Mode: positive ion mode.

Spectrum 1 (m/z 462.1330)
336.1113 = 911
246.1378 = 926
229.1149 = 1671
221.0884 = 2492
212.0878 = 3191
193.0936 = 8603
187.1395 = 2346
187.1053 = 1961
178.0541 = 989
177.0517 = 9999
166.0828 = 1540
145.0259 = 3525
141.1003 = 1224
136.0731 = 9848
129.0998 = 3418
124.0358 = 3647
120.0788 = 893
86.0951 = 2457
C22H24NO10+; most likely C22H23NO10 as [M+H]+. No structure assigned. Likely class: Cinnamic acids and derivatives. A better scan would help confirm this. Confidence 0.88. Elutes at 2.8 min.
Structure candidates for C22H23NO10 [M+H]+, most likely first: 0.08 COc1cc(C=CC(=O)OCC2OC(OC(=O)c3cccnc3)C(O)C(O)C2O)ccc1O (in silico); 0.04 COc1cc(C=CC(=O)OCC2OC([n+]3cccc(C(=O)[O-])c3)C(O)C(O)C2O)ccc1O (in silico); 0.88 not listed

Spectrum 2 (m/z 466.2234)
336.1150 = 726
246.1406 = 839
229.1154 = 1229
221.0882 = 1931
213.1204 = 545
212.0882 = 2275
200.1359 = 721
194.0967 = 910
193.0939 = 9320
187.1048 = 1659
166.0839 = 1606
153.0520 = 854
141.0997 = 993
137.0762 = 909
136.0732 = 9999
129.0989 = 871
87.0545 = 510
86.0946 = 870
C21H32N5O7+; most likely C21H31N5O7 as [M+H]+. No structure assigned. Likely class: Polypeptides. A better scan would help confirm this. Confidence 0.87. Elutes at 2.8 min.

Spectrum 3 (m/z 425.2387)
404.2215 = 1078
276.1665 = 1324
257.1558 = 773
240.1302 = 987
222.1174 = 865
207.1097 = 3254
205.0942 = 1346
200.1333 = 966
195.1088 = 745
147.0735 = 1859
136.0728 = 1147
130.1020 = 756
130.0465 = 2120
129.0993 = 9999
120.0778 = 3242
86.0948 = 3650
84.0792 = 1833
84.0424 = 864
Low-mass fragments fit 147.0735 C5H11N2O3+, 86.0948 C5H12N+, 84.0792 C5H10N+. Elutes at 2.8 min.

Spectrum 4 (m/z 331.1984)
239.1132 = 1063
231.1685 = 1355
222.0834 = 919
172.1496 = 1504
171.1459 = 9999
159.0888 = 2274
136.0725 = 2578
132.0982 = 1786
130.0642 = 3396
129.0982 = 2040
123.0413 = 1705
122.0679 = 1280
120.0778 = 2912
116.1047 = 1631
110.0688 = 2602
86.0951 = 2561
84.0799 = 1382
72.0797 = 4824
Low-mass fragments fit 130.0642 C9H8N+, 86.0951 C5H12N+, 84.0799 C5H10N+, 72.0797 C4H10N+. Elutes at 2.9 min.

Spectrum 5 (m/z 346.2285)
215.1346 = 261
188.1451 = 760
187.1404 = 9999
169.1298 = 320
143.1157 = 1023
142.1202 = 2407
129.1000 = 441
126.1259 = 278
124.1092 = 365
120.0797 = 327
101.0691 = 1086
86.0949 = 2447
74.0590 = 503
[M+H]+ of C16H31N3O5; a weak lead is Thr-Leu-Ile, CCC(C)C(NC(=O)C(CC(C)C)NC(=O)C(N)C(C)O)C(=O)O or something close to it. Likely class: Polypeptides. Confidence 0.51. Elutes at 2.9 min.
Structure candidates for C16H31N3O5 [M+H]+, most likely first: 0.10 Thr-Ile-Leu, CCC(C)C(NC(=O)C(N)C(C)O)C(=O)NC(CC(C)C)C(=O)O; 0.08 Thr-Ile-Ile, CCC(C)C(NC(=O)C(NC(=O)C(N)C(C)O)C(C)CC)C(=O)O; 0.05 Thr-Leu-Ile, CCC(C)C(NC(=O)C(CC(C)C)NC(=O)C(N)C(C)O)C(=O)O; 0.04 Thr-Leu-Leu, CC(C)CC(NC(=O)C(CC(C)C)NC(=O)C(N)C(C)O)C(=O)O; 0.73 not listed

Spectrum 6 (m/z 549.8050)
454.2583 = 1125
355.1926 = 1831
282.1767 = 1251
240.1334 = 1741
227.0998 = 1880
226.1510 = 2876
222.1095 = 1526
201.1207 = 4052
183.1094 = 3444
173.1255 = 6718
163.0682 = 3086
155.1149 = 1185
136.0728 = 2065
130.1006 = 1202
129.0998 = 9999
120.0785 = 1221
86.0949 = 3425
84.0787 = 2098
Low-mass fragments fit 86.0949 C5H12N+, 84.0787 C5H10N+. Elutes at 2.9 min.

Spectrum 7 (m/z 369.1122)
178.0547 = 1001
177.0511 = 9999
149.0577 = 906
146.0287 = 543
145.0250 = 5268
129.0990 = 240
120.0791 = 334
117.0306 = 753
Ion formula probably C17H21O9+. A better scan would help confirm this. Some main peaks are unassigned, so the spectrum may be mixed. Elutes at 2.9 min.

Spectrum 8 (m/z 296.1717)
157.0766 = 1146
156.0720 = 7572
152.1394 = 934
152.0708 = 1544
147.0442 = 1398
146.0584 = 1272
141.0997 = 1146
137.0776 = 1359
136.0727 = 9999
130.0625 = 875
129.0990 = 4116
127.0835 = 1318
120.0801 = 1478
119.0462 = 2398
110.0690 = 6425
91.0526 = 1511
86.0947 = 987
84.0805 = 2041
Low-mass fragments fit 86.0947 C5H12N+, 84.0805 C5H10N+. Elutes at 2.9 min.

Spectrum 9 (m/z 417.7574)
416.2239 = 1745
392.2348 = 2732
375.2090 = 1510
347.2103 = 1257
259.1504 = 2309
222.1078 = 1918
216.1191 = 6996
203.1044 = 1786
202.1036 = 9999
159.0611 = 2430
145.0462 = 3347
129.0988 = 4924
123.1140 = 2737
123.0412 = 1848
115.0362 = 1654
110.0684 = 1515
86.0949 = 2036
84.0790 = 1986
Low-mass fragments fit 86.0949 C5H12N+, 84.0790 C5H10N+. Elutes at 2.9 min.

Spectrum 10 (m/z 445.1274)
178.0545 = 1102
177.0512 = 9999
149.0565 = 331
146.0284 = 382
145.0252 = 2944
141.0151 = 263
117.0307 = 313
C19H25O12+; most likely C19H24O12 as [M+H]+. No structure assigned. Likely class: Organooxygen compounds. A better scan would help confirm this. Confidence 0.90. Elutes at 2.9 min.

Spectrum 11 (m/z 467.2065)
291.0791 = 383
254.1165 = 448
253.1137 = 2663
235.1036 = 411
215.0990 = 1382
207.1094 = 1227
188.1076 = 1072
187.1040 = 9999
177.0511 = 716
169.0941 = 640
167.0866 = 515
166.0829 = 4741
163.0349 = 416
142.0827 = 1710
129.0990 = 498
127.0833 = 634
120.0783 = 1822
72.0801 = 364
C21H31N4O8+; most likely C21H30N4O8 as [M+H]+. No structure assigned. Likely class: Polypeptides. A better scan would help confirm this. Confidence 0.87. Elutes at 3.0 min.
Structure candidates for C21H30N4O8 [M+H]+, most likely first: 0.13 CC(C)C(NC(=O)C(N)CC(=O)O)C(=O)NC(CO)C(=O)NC(Cc1ccccc1)C(=O)O (in silico); 0.87 not listed

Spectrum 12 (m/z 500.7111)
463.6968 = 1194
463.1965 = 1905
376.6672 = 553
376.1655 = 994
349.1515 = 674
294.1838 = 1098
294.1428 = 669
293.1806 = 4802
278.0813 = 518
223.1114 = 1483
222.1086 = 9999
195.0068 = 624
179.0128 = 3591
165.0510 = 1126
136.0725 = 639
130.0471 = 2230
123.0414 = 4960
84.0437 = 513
Low-mass fragments fit 84.0437 C4H6NO+. Elutes at 3.0 min.

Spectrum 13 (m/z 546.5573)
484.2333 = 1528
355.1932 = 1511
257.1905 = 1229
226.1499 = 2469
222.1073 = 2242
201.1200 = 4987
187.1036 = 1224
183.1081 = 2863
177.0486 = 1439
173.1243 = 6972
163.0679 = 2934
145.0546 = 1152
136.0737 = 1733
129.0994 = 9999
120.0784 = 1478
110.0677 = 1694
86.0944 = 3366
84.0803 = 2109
Low-mass fragments fit 86.0944 C5H12N+, 84.0803 C5H10N+. Elutes at 3.0 min.

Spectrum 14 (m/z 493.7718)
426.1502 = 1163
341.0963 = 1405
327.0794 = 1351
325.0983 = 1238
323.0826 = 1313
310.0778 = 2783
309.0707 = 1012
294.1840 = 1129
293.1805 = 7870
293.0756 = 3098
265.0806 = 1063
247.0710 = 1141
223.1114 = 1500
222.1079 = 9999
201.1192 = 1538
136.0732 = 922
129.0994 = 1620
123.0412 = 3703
No confident match or formula. Elutes at 3.0 min.

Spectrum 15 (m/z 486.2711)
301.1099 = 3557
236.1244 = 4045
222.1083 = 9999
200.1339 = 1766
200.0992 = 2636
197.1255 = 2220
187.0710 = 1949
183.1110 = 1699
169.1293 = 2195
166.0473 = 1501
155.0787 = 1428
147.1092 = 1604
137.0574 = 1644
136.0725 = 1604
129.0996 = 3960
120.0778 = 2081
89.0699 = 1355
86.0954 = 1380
Low-mass fragments fit 89.0699 C3H9N2O+, 86.0954 C5H12N+. Elutes at 3.0 min.

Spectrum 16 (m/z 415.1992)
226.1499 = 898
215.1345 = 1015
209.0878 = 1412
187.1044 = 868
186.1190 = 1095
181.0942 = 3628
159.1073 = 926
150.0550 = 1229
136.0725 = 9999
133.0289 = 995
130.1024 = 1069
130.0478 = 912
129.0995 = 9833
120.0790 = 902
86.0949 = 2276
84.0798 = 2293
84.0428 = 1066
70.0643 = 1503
Ion formula probably C21H27N4O5+. This spectrum alone may not be enough to confirm it. Confidence 0.56. Elutes at 3.0 min.

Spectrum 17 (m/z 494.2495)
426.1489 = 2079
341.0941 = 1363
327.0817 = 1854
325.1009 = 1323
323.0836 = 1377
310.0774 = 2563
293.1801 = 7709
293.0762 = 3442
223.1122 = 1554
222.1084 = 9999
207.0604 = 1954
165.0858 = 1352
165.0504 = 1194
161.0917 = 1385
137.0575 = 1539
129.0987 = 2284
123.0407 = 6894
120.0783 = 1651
No confident match or formula. Elutes at 3.0 min.

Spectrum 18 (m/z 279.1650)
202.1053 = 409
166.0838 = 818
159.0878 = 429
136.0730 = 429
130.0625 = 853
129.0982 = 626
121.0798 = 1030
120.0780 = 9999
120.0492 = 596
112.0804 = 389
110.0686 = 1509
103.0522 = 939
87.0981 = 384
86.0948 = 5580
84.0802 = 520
Low-mass fragments fit 86.0948 C5H12N+, 84.0802 C5H10N+. Elutes at 3.0 min.

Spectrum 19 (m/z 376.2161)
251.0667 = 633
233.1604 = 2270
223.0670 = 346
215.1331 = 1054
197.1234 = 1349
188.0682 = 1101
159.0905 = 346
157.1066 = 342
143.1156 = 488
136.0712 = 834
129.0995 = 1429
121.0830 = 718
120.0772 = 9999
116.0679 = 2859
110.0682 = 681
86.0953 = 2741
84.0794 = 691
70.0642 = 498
Low-mass fragments fit 116.0679 C5H10NO2+, 86.0953 C5H12N+, 84.0794 C5H10N+. Elutes at 3.0 min.

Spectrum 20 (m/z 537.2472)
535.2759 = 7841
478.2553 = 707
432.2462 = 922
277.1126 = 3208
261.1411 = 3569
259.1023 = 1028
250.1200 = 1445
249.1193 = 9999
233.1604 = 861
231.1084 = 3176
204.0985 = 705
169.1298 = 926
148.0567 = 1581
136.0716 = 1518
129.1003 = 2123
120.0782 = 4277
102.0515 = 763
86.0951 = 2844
C25H37N4O9+; most likely C25H36N4O9 as [M+H]+. No structure assigned. Likely class: Polypeptides. A better scan would help confirm this. Confidence 0.93. Elutes at 3.0 min.

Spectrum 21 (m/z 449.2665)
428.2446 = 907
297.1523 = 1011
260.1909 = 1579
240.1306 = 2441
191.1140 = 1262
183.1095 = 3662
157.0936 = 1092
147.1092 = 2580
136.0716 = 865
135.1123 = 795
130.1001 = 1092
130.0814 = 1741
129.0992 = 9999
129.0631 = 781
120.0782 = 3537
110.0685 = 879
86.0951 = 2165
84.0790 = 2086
Low-mass fragments fit 86.0951 C5H12N+, 84.0790 C5H10N+. Elutes at 3.0 min.

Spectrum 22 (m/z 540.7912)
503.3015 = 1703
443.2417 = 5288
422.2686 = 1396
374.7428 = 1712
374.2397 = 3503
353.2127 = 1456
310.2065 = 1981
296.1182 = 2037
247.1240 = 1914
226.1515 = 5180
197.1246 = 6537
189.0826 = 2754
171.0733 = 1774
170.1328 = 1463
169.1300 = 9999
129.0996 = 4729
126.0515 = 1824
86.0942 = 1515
Low-mass fragments fit 86.0942 C5H12N+. Elutes at 3.1 min.

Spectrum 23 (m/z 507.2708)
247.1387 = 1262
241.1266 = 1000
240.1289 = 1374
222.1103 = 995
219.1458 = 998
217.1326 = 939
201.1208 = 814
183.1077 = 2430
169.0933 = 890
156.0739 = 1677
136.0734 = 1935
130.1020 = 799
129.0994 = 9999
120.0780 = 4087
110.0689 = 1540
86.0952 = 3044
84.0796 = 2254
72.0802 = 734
Low-mass fragments fit 86.0952 C5H12N+, 84.0796 C5H10N+, 72.0802 C4H10N+. Elutes at 3.1 min.

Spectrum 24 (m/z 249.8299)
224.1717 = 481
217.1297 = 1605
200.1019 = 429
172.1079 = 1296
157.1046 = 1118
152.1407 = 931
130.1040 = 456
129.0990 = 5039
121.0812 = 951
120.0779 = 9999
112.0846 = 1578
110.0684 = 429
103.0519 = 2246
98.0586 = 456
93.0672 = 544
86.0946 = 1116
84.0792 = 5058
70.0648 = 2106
No confident match or formula. Elutes at 3.1 min.

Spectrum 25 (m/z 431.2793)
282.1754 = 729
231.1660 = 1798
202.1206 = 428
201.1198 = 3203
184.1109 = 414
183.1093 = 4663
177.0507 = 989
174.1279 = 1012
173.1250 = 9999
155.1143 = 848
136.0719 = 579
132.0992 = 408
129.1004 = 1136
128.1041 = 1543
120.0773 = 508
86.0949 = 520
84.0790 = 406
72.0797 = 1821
C20H39N4O6+; most likely C20H38N4O6 as [M+H]+. No structure assigned. A better scan would help confirm this. Confidence 0.85. Elutes at 3.1 min.

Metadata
Organism: Solanum tuberosum
MS platform: maXis
Preparation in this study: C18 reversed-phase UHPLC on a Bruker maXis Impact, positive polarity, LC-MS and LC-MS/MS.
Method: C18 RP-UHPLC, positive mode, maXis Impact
Study: Food potato 2018
